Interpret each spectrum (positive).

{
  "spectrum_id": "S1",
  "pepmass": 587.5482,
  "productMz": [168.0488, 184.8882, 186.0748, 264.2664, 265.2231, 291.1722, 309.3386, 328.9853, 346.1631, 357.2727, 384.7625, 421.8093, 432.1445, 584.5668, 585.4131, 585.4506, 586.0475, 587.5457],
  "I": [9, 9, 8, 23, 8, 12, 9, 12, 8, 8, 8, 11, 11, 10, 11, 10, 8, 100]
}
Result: Ion formula probably C36H72N2NaO2+. This ion alone may not settle the call. Elutes at 8.7 min.

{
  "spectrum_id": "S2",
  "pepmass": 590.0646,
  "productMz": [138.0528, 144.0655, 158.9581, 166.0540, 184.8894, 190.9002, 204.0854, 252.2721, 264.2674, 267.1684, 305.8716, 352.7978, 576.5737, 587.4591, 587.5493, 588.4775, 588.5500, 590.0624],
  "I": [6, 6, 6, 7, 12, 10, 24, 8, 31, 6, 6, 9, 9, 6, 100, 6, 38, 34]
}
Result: Reads as inorganic or metal-containing ion. This scan alone may not settle the call. (p = 0.78). Elutes at 8.8 min.

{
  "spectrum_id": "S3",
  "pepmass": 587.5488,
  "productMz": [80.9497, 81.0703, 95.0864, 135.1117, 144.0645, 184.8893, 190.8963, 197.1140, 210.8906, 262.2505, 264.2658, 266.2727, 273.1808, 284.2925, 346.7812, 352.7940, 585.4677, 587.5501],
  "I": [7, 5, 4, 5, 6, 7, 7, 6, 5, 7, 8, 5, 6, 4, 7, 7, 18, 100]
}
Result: Ion formula probably C36H72N2NaO2+. This ion alone may not settle the call. Elutes at 8.8 min.

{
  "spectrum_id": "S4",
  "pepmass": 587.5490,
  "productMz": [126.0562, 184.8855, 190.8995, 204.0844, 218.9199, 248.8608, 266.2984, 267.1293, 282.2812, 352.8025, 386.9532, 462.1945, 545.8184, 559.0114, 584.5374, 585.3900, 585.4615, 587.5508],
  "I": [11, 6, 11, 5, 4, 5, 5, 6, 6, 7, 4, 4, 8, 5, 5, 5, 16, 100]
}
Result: Ion formula probably C36H72N2NaO2+. This ion alone may not settle the call. Elutes at 8.8 min.

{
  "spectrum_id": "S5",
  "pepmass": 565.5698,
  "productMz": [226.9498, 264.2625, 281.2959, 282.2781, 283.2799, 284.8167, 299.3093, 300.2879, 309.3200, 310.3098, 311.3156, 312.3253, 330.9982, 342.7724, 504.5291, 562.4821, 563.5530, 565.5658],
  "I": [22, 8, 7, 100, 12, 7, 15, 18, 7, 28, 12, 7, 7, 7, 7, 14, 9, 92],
  "annotation": ["", "", "C18H37N2+", "C18H36NO+", "", "", "", "C18H38NO2+", "", "C20H40NO+", "", "C20H42NO+", "", "", "", "", "", "C36H73N2O2+ precursor"]
}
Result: Likely N-[2-(hexadecanoylamino)ethyl]octadecanamide, CCCCCCCCCCCCCCCCCC(=O)NCCNC(=O)CCCCCCCCCCCCCCC or a close isomer (C36H72N2O2, [M+H]+). Class: Fatty Acyls. This scan alone may not settle the call. (p = 0.74). Elutes at 8.8 min.
Candidates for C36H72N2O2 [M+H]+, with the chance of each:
  N-[2-(hexadecanoylamino)ethyl]octadecanamide, CCCCCCCCCCCCCCCCCC(=O)NCCNC(=O)CCCCCCCCCCCCCCC 0.74
  something else 0.26

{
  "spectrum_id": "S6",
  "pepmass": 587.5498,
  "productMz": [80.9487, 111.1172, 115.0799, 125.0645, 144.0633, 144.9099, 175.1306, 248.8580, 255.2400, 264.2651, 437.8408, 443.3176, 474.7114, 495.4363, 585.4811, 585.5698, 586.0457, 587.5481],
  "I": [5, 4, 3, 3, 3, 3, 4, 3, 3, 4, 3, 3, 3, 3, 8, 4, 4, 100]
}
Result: Ion formula probably C36H72N2NaO2+. This ion alone may not settle the call. Elutes at 8.8 min.

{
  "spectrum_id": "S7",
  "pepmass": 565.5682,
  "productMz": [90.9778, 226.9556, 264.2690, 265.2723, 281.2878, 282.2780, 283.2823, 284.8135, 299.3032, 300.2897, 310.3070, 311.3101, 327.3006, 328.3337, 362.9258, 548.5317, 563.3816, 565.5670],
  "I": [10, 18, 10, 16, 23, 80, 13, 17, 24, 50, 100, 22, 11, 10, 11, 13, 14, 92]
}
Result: Ion formula probably C36H73N2O2+. This scan alone may not settle the call. Elutes at 8.8 min.

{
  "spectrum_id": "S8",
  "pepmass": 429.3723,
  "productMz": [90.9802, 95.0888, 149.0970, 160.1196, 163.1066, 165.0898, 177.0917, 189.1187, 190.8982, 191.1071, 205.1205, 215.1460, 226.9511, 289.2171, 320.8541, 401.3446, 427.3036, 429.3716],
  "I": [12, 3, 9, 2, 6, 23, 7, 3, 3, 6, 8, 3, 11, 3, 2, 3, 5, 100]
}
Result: Ion formula probably C29H49O2+. Elutes at 8.9 min.

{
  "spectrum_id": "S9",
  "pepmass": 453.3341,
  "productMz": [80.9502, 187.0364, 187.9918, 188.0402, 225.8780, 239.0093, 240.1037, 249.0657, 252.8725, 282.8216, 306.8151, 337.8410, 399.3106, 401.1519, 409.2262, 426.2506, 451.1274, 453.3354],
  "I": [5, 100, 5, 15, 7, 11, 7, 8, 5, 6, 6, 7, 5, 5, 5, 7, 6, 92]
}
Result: Ion formula probably C30H45O3+. This scan alone may not settle the call. Much of the strong signal is not assigned to this ion. Elutes at 9.0 min.

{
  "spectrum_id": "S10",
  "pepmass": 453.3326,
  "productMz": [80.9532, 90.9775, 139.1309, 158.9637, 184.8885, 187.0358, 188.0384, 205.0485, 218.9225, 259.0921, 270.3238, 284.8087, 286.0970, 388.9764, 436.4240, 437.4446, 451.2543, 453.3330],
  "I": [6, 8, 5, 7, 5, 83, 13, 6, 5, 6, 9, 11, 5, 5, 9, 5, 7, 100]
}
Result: Ion formula probably C30H45O3+. This scan alone may not settle the call. Elutes at 9.0 min.

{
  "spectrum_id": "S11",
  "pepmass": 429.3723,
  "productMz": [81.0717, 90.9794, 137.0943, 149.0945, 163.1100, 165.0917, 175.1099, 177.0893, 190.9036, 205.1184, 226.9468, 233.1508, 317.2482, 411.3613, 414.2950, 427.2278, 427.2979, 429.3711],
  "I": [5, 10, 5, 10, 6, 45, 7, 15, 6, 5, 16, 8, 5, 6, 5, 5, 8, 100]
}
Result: Ion formula C29H49O2+; adduct and structure open. Elutes at 9.1 min.

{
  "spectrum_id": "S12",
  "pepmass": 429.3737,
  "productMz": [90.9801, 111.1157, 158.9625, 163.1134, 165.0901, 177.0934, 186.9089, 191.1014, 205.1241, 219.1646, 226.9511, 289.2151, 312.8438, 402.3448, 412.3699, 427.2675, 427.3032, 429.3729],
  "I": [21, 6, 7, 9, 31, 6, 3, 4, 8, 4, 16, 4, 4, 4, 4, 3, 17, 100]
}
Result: Ion formula probably C29H49O2+. Elutes at 9.1 min.

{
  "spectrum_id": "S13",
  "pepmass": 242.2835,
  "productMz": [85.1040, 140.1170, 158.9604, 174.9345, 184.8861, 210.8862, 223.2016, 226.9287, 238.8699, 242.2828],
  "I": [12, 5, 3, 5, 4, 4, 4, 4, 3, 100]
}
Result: Ion formula probably C16H36N+. Elutes at 9.1 min.

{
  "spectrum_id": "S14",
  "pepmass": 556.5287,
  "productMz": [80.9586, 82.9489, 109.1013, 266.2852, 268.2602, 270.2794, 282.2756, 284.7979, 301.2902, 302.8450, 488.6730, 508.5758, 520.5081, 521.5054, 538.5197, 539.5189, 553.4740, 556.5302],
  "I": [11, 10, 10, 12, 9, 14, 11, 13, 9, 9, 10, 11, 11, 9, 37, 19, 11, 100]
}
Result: Ion formula probably C34H70NO4+. Elutes at 9.2 min.

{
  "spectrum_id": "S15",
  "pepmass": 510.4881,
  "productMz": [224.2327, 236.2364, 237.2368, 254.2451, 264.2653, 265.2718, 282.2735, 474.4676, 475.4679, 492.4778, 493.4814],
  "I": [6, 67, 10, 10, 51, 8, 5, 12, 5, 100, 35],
  "annotation": ["", "C16H30N+", "", "", "", "", "", "C32H60NO+", "", "C32H62NO2+", ""]
}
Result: C32H64NO3+; most likely C32H63NO3 as [M+H]+. No structure assigned. This scan alone may not settle the call. (p = 0.80). Elutes at 9.2 min.

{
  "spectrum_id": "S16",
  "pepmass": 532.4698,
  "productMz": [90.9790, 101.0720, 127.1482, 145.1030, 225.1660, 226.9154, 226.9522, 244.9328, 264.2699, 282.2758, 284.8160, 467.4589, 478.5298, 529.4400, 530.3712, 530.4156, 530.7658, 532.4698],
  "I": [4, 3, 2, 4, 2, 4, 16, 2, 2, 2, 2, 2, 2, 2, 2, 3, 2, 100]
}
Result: Ion formula C32H63NNaO3+; adduct and structure open. This ion alone may not settle the call. Elutes at 9.2 min.

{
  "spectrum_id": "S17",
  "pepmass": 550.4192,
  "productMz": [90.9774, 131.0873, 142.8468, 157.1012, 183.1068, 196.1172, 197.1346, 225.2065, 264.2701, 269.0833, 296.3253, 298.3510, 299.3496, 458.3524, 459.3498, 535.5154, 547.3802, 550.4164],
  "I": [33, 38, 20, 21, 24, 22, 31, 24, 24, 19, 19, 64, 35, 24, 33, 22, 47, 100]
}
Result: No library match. Formula: undetermined. Small ions: 157.1012 C12H13+. Elutes at 9.2 min.

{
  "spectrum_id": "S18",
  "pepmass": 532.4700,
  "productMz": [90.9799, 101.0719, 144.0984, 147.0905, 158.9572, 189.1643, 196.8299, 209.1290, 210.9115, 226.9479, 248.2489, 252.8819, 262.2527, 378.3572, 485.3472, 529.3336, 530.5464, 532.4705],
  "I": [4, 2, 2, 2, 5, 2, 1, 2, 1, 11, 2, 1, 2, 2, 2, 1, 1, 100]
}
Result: Ion formula C32H63NNaO3+; adduct and structure open. This ion alone may not settle the call. Elutes at 9.2 min.

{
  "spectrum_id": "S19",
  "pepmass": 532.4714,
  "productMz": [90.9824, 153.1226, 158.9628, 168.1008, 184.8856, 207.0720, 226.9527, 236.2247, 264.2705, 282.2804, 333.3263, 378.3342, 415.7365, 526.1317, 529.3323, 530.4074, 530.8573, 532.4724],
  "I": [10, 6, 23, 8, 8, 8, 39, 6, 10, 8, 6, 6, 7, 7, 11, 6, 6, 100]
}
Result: Ion formula C32H63NNaO3+; adduct and structure open. This ion alone may not settle the call. Elutes at 9.2 min.

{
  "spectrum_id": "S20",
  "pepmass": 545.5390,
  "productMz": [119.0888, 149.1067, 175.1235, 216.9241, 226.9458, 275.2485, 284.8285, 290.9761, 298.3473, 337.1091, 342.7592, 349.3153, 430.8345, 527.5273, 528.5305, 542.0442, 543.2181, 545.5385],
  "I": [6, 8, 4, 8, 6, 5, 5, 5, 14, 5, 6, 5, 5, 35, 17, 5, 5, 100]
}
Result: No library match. Formula: undetermined. Precursor loses H2O to 527.5273. Elutes at 9.2 min.

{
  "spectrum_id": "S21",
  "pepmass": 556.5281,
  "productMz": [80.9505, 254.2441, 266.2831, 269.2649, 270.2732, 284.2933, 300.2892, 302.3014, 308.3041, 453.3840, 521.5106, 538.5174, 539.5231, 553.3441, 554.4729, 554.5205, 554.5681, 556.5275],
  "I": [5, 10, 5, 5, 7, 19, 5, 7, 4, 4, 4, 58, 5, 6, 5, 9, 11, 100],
  "annotation": ["", "", "C18H36N+", "", "", "C18H38NO+", "C18H38NO2+", "", "", "", "", "C34H68NO3+", "", "", "", "", "", "C34H70NO4+ precursor"]
}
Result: Tentatively the lipid Cer 34:0;O3 (C34H69NO4, [M+H]+). (p = 0.60). Elutes at 9.2 min.

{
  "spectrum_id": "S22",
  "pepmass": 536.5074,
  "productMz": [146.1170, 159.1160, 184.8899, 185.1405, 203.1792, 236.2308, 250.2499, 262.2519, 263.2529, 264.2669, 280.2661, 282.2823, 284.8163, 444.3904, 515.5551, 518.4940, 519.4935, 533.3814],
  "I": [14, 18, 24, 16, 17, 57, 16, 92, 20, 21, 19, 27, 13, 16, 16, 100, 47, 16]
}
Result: Ion formula probably C34H66NO3+. Much of the strong signal is not assigned to this ion. Elutes at 9.2 min.

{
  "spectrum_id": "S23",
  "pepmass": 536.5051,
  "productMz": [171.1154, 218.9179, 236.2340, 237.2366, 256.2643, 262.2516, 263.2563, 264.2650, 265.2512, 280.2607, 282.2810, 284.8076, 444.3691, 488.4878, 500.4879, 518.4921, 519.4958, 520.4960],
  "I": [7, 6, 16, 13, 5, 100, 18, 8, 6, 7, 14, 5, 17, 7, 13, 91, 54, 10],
  "annotation": ["", "", "", "", "C16H34NO+", "C18H32N+", "", "", "C18H33O+", "", "C18H36NO+", "", "", "", "", "C34H64NO2+", "", ""]
}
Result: C34H66NO3+; most likely C34H65NO3 as [M+H]+. No structure assigned. This scan alone may not settle the call. (p = 0.91). Elutes at 9.3 min.

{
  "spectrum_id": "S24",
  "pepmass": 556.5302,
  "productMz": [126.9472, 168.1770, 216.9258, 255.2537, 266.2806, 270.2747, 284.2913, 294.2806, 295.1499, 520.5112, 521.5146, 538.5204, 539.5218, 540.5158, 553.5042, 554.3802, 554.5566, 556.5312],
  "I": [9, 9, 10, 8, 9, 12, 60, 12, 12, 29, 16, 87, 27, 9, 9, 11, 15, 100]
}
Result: Tentatively the lipid Cer 34:0;O3 (C34H69NO4, [M+H]+). Elutes at 9.3 min.

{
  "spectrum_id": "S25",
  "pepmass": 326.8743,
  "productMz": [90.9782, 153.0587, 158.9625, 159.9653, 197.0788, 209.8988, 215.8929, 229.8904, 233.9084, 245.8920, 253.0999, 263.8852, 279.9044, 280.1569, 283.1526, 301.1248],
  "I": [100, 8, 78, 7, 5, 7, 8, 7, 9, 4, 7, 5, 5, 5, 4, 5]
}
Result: Reads as inorganic or metal-containing ion. (p = 0.80). Elutes at 9.3 min.

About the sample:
Sample origin: Homo sapiens
Mass spectrometer: impact
Material: feces
Clinical group: healthy
Extract: ethanol-water (9:1)
Method: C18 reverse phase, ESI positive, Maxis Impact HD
Time: day 24
Data set: Malawi Legume Study
